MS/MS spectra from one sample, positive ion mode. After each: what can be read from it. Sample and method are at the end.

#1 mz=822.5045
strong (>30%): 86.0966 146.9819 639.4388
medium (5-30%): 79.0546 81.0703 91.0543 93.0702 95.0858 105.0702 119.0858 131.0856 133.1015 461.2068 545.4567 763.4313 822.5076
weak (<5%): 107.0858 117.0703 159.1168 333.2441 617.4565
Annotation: A weak lead: PC 38:9, C46H74NO8P, [M+Na]+. Retention time: 8.1 min.
Peak formulas, by exact mass: 822.5076 = precursor; 763.4313 = C43H65NaO8P+; 545.4567 = C35H61O4+; 461.2068 = C23H35NaO6P+; 146.9819 = C2H5NaO4P+; 133.1015 = C10H13+; 131.0856 = C10H11+; 119.0858 = C9H11+; 117.0703 = C9H9+; 105.0702 = C8H9+; 95.0858 = C7H11+; 93.0702 = C7H9+; 91.0543 = C7H7+; 86.0966 = C5H12N+; 81.0703 = C6H9+; 79.0546 = C6H7+

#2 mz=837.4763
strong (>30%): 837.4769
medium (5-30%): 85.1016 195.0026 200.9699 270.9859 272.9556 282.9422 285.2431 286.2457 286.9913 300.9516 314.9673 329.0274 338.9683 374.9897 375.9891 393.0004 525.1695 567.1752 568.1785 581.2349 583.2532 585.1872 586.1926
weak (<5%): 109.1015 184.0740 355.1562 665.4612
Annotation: Low-mass fragments fit 109.1015 C8H13+, 85.1016 C6H13+. No formula scored well. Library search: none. Retention time: 8.1 min.

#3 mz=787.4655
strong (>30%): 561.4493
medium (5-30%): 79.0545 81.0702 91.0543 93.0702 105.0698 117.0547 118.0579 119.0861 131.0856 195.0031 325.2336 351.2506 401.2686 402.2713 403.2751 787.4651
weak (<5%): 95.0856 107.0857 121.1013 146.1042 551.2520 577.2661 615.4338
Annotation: Low-mass fragments fit 131.0856 C10H11+, 119.0861 C9H11+, 117.0547 C5H9O3+, 105.0698 C8H9+, 93.0702 C7H9+, 91.0543 C7H7+, 81.0702 C6H9+, 79.0545 C6H7+. No formula scored well. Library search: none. Retention time: 8.1 min.

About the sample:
Mass spectrometer: Q Exactive
Preparation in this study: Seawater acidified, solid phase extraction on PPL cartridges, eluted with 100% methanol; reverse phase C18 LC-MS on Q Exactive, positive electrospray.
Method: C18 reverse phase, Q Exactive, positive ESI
Run type: pooled QC
Project: Lab ETNP 2017 and 2018
